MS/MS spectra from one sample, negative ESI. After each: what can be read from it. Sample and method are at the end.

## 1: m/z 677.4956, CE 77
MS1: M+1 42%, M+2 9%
strong (>30%): 81.0344 [C5H5O-] 83.0501 [C5H7O-] 92.0673 225.1600 [C12H21N2O2-] 451.3278 [C24H43N4O4-]
medium (5-30%): 70.8966 114.9392 207.1498 [C12H19N2O-] 224.1761 [C12H22N3O-] 226.1643 242.1871 [C12H24N3O2-] 307.1980 [C12H27N4O5-] 309.2162 [C15H27N5O2-•] 450.3416 452.3339 479.2115 519.1933 550.4343 602.4856 605.5064 677.4912 [C36H65N6O6- (precursor)]
Result: Best ion formula, uncertain: C36H65N6O6-. Confidence 0.81. Elutes at 27.4 min.

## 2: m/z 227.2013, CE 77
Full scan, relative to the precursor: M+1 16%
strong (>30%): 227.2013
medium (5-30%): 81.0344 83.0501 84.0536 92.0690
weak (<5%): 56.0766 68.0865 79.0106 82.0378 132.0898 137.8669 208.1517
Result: C14H27O2-; most likely C14H28O2 as [M-H]-. No structure assigned. Elutes at 27.4 min.

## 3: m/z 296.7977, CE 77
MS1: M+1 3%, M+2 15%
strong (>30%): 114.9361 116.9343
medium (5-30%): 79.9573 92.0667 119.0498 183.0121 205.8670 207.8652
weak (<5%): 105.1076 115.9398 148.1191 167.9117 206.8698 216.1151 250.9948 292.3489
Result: Reads as inorganic or metal-containing ion. Confidence 0.80. Elutes at 27.4 min.

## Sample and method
MS platform: Thermo Q Exactive Orbitrap
Run type: pooled QC
Method: MS/MS negative mode
Sample metadata: material: Cultured cells; chromatography: HILIC; SeQuant ZIC-pHILIC (150 x 4.2 mm, 5 um)
Title: Chemoresistant Cancer Cell Lines are Characterized by Migratory, Amino Acid Metabolism, Protein Catabolism and IFN1 Signalling Perturbations
